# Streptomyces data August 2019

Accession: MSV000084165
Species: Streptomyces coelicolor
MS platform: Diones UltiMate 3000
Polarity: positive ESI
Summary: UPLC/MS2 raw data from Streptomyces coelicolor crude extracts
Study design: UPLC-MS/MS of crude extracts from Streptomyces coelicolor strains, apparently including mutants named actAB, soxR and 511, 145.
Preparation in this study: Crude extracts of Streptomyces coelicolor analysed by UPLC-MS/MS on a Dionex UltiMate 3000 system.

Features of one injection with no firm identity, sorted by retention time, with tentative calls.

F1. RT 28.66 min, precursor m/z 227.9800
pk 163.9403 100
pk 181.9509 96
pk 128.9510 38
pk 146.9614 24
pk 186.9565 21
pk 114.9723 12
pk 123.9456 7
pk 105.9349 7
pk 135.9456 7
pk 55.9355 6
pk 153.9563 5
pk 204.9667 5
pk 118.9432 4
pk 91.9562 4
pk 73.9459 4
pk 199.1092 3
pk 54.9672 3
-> Reads as inorganic or metal-containing ion. Estimated probability 0.80.

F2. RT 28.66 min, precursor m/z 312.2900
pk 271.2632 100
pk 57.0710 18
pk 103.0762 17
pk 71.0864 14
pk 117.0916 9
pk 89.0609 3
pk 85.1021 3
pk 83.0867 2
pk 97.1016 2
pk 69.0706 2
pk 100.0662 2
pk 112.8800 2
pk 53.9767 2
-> Ion formula probably C19H38NO2+.

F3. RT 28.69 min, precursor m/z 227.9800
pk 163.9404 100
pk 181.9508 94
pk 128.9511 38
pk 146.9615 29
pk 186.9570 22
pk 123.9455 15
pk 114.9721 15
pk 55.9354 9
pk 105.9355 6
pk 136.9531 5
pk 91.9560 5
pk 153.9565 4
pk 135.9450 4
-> Reads as inorganic or metal-containing ion. Estimated probability 0.80.

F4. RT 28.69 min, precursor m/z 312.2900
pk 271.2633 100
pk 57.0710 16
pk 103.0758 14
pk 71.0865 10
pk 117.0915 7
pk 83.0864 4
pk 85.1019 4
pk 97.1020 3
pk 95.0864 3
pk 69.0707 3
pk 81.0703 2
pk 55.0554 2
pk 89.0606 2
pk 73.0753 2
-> Ion formula probably C19H38NO2+.

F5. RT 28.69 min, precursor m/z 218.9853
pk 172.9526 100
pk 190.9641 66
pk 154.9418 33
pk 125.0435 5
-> Reads as inorganic or metal-containing ion. Estimated probability 0.80.

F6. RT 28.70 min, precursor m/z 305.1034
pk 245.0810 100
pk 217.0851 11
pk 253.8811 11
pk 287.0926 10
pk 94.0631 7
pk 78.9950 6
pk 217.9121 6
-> The ion is C16H17O6+. A better scan would help confirm this.

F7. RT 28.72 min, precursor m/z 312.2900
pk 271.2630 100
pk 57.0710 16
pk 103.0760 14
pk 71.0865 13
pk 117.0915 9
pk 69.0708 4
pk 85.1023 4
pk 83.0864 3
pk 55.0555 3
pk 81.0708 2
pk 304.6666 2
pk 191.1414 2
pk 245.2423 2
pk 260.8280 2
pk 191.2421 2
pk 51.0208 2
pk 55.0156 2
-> Ion formula probably C19H38NO2+. This ion alone may not settle the call.

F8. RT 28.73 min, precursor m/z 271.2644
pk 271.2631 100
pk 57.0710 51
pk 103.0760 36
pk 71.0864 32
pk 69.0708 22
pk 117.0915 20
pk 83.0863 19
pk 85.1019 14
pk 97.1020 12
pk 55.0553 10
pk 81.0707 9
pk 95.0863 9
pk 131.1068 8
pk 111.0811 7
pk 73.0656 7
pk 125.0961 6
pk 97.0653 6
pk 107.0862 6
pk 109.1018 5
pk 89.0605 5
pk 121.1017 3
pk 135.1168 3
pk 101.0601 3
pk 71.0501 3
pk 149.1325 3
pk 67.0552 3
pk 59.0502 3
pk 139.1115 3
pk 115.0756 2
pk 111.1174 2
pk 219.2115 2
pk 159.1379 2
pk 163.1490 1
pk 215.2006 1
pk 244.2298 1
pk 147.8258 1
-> By mass alone: 117.0915 C6H13O2+, 103.0760 C5H11O2+, 101.0601 C5H9O2+, 97.1020 C7H13+, 89.0605 C4H9O2+, 85.1019 C6H13+, 83.0863 C6H11+, 73.0656 C4H9O+, 71.0864 C5H11+, 71.0501 C4H7O+, 69.0708 C5H9+.
